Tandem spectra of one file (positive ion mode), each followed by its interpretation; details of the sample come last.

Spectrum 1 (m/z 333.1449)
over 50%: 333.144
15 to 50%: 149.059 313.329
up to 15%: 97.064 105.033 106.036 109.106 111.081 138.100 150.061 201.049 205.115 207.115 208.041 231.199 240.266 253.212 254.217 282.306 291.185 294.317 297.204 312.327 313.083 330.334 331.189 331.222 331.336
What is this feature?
The ion is C20H22NaO3+. Another ion of the same compound would help confirm this. RT 359 s.

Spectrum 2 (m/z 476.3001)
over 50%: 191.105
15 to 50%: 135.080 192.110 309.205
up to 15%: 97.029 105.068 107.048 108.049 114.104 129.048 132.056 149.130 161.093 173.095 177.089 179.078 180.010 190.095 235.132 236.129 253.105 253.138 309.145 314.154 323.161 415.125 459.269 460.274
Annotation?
[M+NH4]+ of C27H38O6; best candidate, uncertain: CCCCOCCOCC(O)COc1ccc(C(C)(C)c2ccc(OCC3CO3)cc2)cc1. RT 365 s.
Possible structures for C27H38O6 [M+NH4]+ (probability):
CCCCOCCOCC(O)COc1ccc(C(C)(C)c2ccc(OCC3CO3)cc2)cc1 51%
other 49%

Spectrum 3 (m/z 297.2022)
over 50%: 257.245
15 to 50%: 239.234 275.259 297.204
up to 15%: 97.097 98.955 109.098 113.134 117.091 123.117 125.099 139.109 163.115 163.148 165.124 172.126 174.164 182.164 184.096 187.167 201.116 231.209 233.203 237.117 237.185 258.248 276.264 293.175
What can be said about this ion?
Best ion formula, uncertain: C15H30NaO4+. Another ion of the same compound would help confirm this. Much of the strong signal is not assigned to this ion. RT 348 s.

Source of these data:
Species: Homo sapiens
MS platform: maXis
Study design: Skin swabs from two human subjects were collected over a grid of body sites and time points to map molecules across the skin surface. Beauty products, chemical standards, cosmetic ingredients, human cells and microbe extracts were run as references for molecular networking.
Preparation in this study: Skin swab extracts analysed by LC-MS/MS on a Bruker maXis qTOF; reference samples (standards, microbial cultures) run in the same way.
Material: skin swab
Study: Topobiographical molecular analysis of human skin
